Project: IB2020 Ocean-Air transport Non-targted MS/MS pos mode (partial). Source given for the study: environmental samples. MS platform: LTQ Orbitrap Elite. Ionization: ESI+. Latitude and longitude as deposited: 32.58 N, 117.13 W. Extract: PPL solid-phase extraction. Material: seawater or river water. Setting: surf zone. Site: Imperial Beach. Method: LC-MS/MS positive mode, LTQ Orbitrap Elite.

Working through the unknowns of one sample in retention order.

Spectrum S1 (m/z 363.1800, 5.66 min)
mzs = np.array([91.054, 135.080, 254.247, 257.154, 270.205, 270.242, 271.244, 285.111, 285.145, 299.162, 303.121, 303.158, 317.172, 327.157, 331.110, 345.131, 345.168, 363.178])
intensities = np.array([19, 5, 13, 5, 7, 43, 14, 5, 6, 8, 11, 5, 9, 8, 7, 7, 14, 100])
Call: C20H27O6+; most likely C20H26O6 as [M+H]+. No structure assigned.

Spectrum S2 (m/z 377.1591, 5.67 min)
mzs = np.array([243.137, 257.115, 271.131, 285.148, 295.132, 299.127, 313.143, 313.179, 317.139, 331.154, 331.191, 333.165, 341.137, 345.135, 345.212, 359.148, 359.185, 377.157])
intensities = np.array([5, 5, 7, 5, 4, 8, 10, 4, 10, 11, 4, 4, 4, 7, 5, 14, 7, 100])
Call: C20H25O7+; most likely C20H24O7 as [M+H]+. No structure assigned.

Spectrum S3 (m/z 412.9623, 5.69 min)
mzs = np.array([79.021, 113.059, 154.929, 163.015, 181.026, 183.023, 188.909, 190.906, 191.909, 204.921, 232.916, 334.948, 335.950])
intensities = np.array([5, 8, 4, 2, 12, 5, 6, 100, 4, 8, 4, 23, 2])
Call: Reads as inorganic or metal-containing ion.

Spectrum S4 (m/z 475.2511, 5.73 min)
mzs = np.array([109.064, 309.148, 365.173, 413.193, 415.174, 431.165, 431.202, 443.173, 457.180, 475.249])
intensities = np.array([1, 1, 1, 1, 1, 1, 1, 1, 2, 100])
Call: Composition C21H40NaO10+; not identified further. Another ion of the same compound would help confirm this.

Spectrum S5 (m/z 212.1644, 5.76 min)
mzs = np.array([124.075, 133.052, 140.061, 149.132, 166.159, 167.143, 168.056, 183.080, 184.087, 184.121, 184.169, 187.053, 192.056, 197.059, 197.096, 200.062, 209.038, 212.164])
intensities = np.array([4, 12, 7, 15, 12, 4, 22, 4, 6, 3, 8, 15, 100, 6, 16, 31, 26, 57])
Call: Ion formula probably C12H22NO2+.

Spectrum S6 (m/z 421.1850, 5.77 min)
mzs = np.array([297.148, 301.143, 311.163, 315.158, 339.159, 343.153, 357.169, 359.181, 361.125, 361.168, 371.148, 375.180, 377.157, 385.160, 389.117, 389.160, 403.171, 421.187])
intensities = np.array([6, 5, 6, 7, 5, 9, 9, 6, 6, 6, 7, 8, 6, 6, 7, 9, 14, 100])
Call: Unknown.

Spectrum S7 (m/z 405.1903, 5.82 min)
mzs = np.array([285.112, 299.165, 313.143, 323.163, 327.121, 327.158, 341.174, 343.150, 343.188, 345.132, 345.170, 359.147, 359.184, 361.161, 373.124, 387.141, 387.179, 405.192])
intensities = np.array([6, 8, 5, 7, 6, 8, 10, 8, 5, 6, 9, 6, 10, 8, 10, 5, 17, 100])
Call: Precursor loses H2O to 387.179, CH2O2 to 359.184, C2H6O to 359.147, CH2O2 + H2O to 341.174.

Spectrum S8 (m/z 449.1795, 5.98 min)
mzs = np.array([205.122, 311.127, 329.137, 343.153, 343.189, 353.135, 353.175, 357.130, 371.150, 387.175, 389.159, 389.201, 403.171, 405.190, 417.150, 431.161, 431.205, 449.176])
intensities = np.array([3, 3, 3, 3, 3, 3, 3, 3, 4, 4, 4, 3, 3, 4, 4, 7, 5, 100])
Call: Ion formula probably C23H29O9+. A better scan would help confirm this.
Peak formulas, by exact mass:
205.122: C13H17O2+
311.127: C19H19O4+ loss of C4H10O5
329.137: C19H21O5+ loss of C4H8O4
343.153: C20H23O5+ loss of C3H6O4
343.189: C21H27O4+ loss of C2H2O5
405.190: C22H29O7+ loss of CO2
449.176: C23H29O9+ (precursor)

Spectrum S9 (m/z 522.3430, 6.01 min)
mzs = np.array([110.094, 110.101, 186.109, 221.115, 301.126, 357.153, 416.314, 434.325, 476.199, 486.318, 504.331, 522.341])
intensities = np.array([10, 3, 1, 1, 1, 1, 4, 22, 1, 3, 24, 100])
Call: Ion formula probably C29H48NO7+. Another ion of the same compound would help confirm this.
Peak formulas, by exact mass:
301.126: C14H21O7+
416.314: C26H42NO3+ loss of C3H6O4
434.325: C26H44NO4+ loss of C3H4O3
486.318: C29H44NO5+ loss of 2 H2O
504.331: C29H46NO6+ loss of H2O
522.341: C29H48NO7+ (precursor)

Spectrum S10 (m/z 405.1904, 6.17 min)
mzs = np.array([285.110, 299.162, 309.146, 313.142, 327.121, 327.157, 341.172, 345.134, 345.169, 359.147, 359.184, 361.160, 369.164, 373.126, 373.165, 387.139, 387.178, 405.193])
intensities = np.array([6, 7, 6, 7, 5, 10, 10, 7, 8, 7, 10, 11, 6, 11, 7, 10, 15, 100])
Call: Precursor loses H2O to 387.178, CH2O2 to 359.184, C2H4O2 to 345.169, CH2O2 + H2O to 341.172.

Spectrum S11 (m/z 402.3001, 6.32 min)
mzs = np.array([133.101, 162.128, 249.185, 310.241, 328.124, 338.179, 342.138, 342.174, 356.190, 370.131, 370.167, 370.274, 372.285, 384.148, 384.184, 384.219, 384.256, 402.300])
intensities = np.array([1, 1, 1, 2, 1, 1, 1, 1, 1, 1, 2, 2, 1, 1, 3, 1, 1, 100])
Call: Ion formula probably C25H40NO3+.

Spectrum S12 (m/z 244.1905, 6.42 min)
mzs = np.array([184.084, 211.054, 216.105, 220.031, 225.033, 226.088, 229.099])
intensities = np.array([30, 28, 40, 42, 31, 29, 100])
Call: Composition C13H26NO3+; not identified further. A better scan would help confirm this.

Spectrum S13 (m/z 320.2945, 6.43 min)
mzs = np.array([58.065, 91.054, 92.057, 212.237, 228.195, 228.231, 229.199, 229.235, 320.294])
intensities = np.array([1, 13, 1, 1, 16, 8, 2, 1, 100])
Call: C21H38NO+; most likely C21H38NO as [M]+. No structure assigned. Class: Benzene and substituted derivatives.
Peak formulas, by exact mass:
58.065: C3H8N+
91.054: C7H7+
228.231: C14H30NO+ loss of C7H8
320.294: C21H38NO+ (precursor)
Chance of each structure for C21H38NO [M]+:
51% benzyl-(12-hydroxydodecyl)-dimethylazanium, C[N+](C)(CCCCCCCCCCCCO)Cc1ccccc1
15% benzyl-(2-hydroxydodecyl)-dimethylazanium, CCCCCCCCCCC(O)C[N+](C)(C)Cc1ccccc1
34% not listed

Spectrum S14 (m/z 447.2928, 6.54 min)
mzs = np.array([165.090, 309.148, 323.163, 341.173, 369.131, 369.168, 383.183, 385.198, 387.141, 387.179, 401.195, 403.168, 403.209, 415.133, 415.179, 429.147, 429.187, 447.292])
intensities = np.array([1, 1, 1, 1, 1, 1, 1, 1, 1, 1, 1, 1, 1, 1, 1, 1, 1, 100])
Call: Composition C21H44NaO8+; not identified further. Another ion of the same compound would help confirm this.

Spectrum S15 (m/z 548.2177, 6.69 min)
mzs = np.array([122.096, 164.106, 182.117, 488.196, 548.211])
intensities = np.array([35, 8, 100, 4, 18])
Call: Formula candidates: C20H38NO16+ (score 0.72, explains 95%); C33H30N3O5+ (score 0.20, explains 95%). Under C20H38NO16+: peaks explained: 182.117 C10H16NO2+, 164.106 C10H14NO+, 122.096 C8H12N+.

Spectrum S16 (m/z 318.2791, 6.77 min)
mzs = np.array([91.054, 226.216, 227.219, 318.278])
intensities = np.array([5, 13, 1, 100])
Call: C21H36NO+; most likely C21H36NO as [M]+. No structure assigned. Class: Benzene and substituted derivatives.
Peak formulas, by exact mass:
91.054: C7H7+
226.216: C14H28NO+ loss of C7H8
318.278: C21H36NO+ (precursor)
Chance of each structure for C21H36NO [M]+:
23% CC(=O)CCCCCCCCCC[N+](C)(C)Cc1ccccc1 (in silico)
77% not listed

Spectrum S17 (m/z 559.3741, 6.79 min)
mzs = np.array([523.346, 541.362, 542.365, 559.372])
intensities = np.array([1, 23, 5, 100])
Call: Ion formula probably C32H51N2O6+.
Peak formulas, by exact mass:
541.362: C32H49N2O5+ loss of H2O
559.372: C32H51N2O6+ (precursor)
Chance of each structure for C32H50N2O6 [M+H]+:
12% CC1CC(C)CC(C)C(O)C(C#N)=CC=CCC(C2CCCC2C(=O)N2CCOCC2)OC(=O)CC(O)C(C)C1
4% CC1(C)CC(C(CC(=O)O)NC(=O)CON=C2C=C3CCC4C(CCC5(C)C4CCC5(C)O)C3(C)CC2)CCO1
84% not listed

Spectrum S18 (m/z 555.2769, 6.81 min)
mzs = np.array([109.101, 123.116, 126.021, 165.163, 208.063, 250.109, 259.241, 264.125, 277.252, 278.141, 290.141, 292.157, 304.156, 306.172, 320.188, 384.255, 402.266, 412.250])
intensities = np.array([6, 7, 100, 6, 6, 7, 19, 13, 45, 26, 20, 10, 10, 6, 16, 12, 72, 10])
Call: C24H47N2O8S2+; most likely C24H46N2O8S2 as [M+H]+. No structure assigned.
Peak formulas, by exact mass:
109.101: C8H13+
123.116: C9H15+
126.021: C2H8NO3S+
165.163: C12H21+
208.063: C7H14NO4S+
250.109: C10H20NO4S+
259.241: C19H31+
264.125: C11H22NO4S+
277.252: C19H33O+
278.141: C12H24NO4S+
290.141: C13H24NO4S+
292.157: C13H26NO4S+
304.156: C14H26NO4S+
306.172: C14H28NO4S+
320.188: C15H30NO4S+
384.255: C21H38NO3S+ loss of C3H9NO5S
402.266: C21H40NO4S+ loss of C3H7NO4S
412.250: C22H38NO4S+ loss of C2H9NO4S

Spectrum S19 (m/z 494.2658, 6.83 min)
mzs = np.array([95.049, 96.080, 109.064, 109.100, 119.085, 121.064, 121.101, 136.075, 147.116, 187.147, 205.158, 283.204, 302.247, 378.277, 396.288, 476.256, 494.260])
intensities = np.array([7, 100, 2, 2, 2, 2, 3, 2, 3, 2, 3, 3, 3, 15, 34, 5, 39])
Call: Precursor loses H3PO4 to 396.288. Low-mass fragments fit 96.080 C6H10N+, 95.049 C6H7O+.

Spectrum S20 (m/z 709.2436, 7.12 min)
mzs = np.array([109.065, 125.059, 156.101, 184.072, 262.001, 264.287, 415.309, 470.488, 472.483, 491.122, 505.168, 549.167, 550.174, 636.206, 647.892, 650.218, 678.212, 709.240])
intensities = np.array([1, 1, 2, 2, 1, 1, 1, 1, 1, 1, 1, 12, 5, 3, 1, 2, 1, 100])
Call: Low-mass fragments fit 156.101 C8H14NO2+, 125.059 C7H9O2+, 109.065 C7H9O+.

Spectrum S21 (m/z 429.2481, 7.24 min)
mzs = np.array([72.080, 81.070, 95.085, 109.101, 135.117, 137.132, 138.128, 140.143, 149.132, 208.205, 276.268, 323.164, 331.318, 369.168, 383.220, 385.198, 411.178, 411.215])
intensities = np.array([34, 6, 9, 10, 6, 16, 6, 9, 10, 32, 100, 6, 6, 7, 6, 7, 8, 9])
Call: Low-mass fragments fit 149.132 C11H17+, 140.143 C9H18N+, 138.128 C9H16N+, 137.132 C10H17+, 135.117 C10H15+, 109.101 C8H13+, 95.085 C7H11+, 81.070 C6H9+, 72.080 C4H10N+.

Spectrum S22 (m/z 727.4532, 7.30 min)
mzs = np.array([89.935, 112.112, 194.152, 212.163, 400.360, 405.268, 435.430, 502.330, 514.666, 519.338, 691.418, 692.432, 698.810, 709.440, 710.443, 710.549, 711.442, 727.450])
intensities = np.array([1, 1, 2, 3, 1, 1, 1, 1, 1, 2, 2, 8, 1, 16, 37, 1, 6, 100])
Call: Ion formula probably C41H63N2O9+. A better scan would help confirm this.

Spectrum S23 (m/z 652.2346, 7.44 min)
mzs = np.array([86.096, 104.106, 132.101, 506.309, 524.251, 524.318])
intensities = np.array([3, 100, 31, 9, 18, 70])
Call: Low-mass fragments fit 132.101 C6H14NO2+, 104.106 C5H14NO+.

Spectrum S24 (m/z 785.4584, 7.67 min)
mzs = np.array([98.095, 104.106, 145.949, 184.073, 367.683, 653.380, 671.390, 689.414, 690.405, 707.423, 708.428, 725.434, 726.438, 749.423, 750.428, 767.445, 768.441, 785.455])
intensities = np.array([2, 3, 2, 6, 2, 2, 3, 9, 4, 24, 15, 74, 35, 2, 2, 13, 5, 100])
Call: Precursor loses H2O to 767.445, C2H4O2 to 725.434.

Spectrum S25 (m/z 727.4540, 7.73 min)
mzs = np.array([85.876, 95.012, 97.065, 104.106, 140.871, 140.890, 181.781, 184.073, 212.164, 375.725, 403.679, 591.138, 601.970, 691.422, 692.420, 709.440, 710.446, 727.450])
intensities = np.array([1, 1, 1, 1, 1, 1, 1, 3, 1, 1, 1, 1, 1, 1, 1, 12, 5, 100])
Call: C41H63N2O9+; most likely C41H62N2O9 as [M+H]+. No structure assigned.
Peak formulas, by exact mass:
95.012: C5H3O2+
97.065: C6H9O+
104.106: C5H14NO+
184.073: C9H12O4+•
212.164: C12H22NO2+
709.440: C41H61N2O8+ loss of H2O
727.450: C41H63N2O9+ (precursor)
